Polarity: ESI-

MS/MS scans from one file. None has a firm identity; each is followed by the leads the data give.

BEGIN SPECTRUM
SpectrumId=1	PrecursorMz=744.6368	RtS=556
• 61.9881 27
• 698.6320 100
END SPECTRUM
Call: Losses from the precursor: CH2O2 to 698.6320. Tentative composition C43H86NO8-. Class: Sphingolipids. This ion alone may not settle the call. (p = 0.84)

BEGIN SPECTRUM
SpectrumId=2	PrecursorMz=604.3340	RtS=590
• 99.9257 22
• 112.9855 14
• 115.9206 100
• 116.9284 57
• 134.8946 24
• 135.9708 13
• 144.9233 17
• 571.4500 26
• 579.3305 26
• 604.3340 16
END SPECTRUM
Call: The ion is C30H52O10P-. What was isolated is the M+1 isotope of that ion.

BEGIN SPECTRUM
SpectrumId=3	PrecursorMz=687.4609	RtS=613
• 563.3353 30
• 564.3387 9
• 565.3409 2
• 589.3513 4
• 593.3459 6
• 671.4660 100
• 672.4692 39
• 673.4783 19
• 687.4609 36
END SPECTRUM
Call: The ion is C37H68O9P-. This scan alone may not settle the call.

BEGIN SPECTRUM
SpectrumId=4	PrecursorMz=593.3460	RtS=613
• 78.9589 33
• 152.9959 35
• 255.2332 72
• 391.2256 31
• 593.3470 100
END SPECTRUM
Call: A weak lead: PA 26:1;O2, C29H55O10P, [M-H]-. (p = 0.59)

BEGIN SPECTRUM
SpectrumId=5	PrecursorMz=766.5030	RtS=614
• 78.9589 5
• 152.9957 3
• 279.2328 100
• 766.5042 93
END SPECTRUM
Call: A weak lead: PS O-36:5, C42H74NO9P, [M-H]-. (p = 0.54)

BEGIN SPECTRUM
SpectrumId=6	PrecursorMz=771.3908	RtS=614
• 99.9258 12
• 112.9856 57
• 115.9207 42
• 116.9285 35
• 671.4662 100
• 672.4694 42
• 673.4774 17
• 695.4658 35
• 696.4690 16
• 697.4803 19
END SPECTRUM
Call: Tentative composition C35H64O16P-. This ion alone may not settle the call. Some main peaks are unassigned, so the spectrum may be mixed.

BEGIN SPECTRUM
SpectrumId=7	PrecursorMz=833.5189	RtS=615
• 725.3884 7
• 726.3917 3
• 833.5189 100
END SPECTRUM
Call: The ion is C43H78O13P-. This scan alone may not settle the call.

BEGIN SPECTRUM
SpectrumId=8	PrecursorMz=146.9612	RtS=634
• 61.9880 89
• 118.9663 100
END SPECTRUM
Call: Reads as inorganic or metal-containing ion. This scan alone may not settle the call. (p = 0.78)
